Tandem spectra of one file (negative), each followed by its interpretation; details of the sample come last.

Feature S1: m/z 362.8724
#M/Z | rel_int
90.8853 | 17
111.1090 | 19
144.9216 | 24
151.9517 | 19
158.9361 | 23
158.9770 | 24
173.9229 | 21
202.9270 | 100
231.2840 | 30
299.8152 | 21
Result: Likely inorganic or metal-containing ion. tR 942 s. CE 25.

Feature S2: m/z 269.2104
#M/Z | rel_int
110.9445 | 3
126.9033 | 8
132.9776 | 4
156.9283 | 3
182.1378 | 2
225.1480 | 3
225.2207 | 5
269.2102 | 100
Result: Ion formula probably C16H29O3-. A better scan would help confirm this. tR 938 s. CE 25.

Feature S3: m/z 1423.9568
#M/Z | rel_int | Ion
78.9573 | 30 | 
152.9939 | 51 | C3H6O5P-
253.2154 | 46 | C16H29O2-
279.2310 | 100 | C18H31O2-
281.2468 | 28 | C18H33O2-
389.2075 | 23 | C19H34O6P-
415.2232 | 42 | C21H36O6P-
669.4454 | 16 | 
697.4778 | 17 | 
1423.9585 | 15 | precursor
Result: Likely formula C79H142O17P2 ([M-H]-, ion C79H141O17P2-). tR 943 s. CE 25.

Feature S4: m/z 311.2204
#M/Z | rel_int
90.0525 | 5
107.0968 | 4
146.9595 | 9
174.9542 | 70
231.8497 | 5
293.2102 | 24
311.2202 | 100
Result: Ion formula probably C18H31O4-. tR 935 s. CE 25.

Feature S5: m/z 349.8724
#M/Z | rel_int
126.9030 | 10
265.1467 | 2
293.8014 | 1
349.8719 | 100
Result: Likely inorganic or metal-containing ion. A better scan would help confirm this. tR 940 s. CE 25.

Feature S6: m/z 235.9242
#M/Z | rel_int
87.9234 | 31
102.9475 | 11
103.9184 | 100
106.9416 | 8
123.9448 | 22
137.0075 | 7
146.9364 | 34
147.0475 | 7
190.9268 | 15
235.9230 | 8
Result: Likely inorganic or metal-containing ion. tR 935 s. CE 25.

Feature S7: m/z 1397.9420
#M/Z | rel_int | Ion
78.9575 | 22 | O3P-
152.9944 | 62 | C3H6O5P-
227.1999 | 33 | C14H27O2-
253.2163 | 57 | C16H29O2-
279.2313 | 100 | C18H31O2-
281.2459 | 28 | C18H33O2-
415.2219 | 39 | C21H36O6P-
671.4615 | 24 | 
697.4809 | 25 | 
1397.9590 | 26 | 
Result: Tentatively the lipid CL 68:5 (C77H140O17P2, [M-H]-). tR 944 s. CE 25.

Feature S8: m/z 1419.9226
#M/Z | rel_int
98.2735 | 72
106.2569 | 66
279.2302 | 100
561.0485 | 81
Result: Ion formula probably C77H138NaO17P2-. Another ion of the same compound would help confirm this. Some main peaks are unassigned, so the spectrum may be mixed. tR 940 s. CE 25.

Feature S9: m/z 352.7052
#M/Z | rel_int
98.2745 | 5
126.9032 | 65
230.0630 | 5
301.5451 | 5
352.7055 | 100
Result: Likely inorganic or metal-containing ion. A better scan would help confirm this. tR 931 s. CE 25.

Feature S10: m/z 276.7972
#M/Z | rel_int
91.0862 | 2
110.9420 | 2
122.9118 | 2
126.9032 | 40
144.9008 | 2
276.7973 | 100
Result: Likely inorganic or metal-containing ion. tR 936 s. CE 25.

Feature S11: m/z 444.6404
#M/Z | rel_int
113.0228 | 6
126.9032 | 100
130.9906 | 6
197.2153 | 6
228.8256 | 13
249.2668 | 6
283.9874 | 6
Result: Likely inorganic or metal-containing ion. A better scan would help confirm this. tR 937 s. CE 25.

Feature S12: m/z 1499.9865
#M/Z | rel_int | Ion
78.9574 | 30 | 
152.9940 | 53 | C3H6O5P-
279.2315 | 100 | C18H31O2-
280.2348 | 18 | 
281.2462 | 15 | C18H33O2-
305.2467 | 18 | C20H33O2-
415.2211 | 43 | C21H36O6P-
433.2346 | 14 | C28H33O4-
697.4823 | 10 | 
721.4713 | 9 | 
Result: Ion formula probably C85H145O17P2-. A better scan would help confirm this. tR 941 s. CE 25.

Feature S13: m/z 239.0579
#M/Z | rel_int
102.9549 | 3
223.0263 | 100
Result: Formula candidates: C8H15O6S-, score 0.58; C11H12ClN2O2-, score 0.29. If right, neutral C8H16O6S, [M-H]-. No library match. tR 940 s. CE 25.

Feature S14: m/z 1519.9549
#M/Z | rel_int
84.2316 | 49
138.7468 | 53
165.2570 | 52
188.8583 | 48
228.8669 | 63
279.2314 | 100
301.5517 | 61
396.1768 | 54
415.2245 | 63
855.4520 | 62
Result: Ion formula probably C87H141O17P2-. Some main peaks are unassigned, so the spectrum may be mixed. tR 932 s. CE 25.

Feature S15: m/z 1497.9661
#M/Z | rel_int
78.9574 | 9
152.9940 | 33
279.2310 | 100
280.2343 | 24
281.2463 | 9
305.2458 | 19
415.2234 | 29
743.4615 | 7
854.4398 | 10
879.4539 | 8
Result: Ion formula probably C85H141O17P2-. What was isolated is the M+2 isotope of that ion. tR 934 s. CE 25.

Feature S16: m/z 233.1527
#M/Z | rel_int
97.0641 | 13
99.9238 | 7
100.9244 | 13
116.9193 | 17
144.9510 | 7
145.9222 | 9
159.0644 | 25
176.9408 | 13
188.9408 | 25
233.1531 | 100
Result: Likely inorganic or metal-containing ion. A better scan would help confirm this. The spectrum may be mixed. tR 942 s. CE 25.

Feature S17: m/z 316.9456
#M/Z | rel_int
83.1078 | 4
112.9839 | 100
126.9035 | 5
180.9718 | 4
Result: Reads as salt cluster ion (C5HO6F6Na2-). The spectrum may be mixed. tR 935 s. CE 25.

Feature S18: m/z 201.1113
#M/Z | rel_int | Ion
110.9348 | 3 | 
139.0747 | 7 | C8H11O2- (C2H6O2 lost)
139.1112 | 29 | C9H15O- (CH2O3 lost)
141.0531 | 3 | 
157.0847 | 14 | 
157.1225 | 3 | C9H17O2- (CO2 lost)
158.8909 | 17 | 
183.0648 | 4 | 
183.1009 | 16 | C10H15O3- (H2O lost)
201.1112 | 100 | precursor
Result: Ion formula probably C10H17O4-. tR 930 s. CE 25.

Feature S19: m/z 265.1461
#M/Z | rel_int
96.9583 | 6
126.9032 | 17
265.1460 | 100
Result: Ion formula probably C12H25O4S-. tR 938 s. CE 25.

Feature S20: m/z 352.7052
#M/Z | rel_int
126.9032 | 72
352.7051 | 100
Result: Likely inorganic or metal-containing ion. A better scan would help confirm this. tR 938 s. CE 25.

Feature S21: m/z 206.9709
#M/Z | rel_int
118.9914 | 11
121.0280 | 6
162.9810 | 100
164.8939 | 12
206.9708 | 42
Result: Likely inorganic or metal-containing ion. A better scan would help confirm this. tR 938 s. CE 25.

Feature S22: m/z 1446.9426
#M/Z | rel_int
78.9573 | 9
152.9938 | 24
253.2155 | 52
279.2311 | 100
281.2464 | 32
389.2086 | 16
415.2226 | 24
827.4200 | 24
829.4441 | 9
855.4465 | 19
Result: Ion formula probably C81H139O17P2-. What was isolated is the M+1 isotope of that ion. tR 939 s. CE 25.

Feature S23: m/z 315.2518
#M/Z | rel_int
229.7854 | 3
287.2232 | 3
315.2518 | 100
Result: Ion formula probably C18H35O4-. A better scan would help confirm this. tR 947 s. CE 25.

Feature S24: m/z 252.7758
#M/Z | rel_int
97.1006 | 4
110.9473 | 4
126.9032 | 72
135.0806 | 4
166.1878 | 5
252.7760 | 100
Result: Likely inorganic or metal-containing ion. tR 939 s. CE 25.

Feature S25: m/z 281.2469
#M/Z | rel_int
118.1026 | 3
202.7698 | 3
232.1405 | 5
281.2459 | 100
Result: Ion formula C18H33O2-; adduct and structure open. May be an in-source fragment. tR 945 s. CE 25.

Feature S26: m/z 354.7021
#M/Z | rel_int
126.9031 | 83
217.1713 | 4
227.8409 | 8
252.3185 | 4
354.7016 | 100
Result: Likely inorganic or metal-containing ion. tR 940 s. CE 25.

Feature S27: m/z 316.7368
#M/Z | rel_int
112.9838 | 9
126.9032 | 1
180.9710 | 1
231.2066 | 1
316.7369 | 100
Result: Likely inorganic or metal-containing ion. A better scan would help confirm this. tR 935 s. CE 25.

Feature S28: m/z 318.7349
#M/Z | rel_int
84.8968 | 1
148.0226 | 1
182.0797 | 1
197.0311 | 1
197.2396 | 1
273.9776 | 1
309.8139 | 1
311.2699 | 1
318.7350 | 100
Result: Likely inorganic or metal-containing ion. A better scan would help confirm this. tR 934 s. CE 25.

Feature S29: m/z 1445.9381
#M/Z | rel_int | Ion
92.0264 | 18 | C6H4O-•
144.8857 | 19 | 
152.9942 | 39 | C3H6O5P-
168.0356 | 18 | 
235.9704 | 17 | C6H5O8P-•
253.2157 | 63 | C16H29O2-
279.2301 | 100 | C18H31O2-
415.2257 | 45 | C28H31O3-
586.2631 | 17 | 
Result: Ion formula probably C81H139O17P2-. A better scan would help confirm this. tR 938 s. CE 25.

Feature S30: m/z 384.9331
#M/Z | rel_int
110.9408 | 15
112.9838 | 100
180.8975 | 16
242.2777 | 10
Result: Likely inorganic or metal-containing ion. tR 939 s. CE 25.

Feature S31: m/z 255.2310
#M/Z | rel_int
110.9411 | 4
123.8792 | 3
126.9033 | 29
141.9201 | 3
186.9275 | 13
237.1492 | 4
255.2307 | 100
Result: Ion formula probably C16H31O2-. A better scan would help confirm this. tR 933 s. CE 25.

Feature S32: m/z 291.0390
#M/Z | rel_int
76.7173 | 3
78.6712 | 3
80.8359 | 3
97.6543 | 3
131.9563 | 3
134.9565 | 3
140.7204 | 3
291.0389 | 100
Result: Likely inorganic or metal-containing ion. A better scan would help confirm this. tR 932 s. CE 25.

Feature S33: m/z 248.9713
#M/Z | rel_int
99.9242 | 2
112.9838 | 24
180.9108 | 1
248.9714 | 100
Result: Likely inorganic or metal-containing ion. A better scan would help confirm this. tR 934 s. CE 25.

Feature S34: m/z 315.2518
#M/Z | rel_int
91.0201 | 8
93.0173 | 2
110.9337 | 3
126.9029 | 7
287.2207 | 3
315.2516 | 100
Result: Ion formula probably C18H35O4-. tR 939 s. CE 25.

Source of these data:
Mass spectrometer: Thermo Q Exactive Plus Orbitrap
Study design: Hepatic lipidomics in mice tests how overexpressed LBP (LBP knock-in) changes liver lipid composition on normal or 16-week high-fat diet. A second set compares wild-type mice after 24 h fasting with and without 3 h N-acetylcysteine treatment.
Run type: pooled QC
Method: negative mode, reversed phase C18
Run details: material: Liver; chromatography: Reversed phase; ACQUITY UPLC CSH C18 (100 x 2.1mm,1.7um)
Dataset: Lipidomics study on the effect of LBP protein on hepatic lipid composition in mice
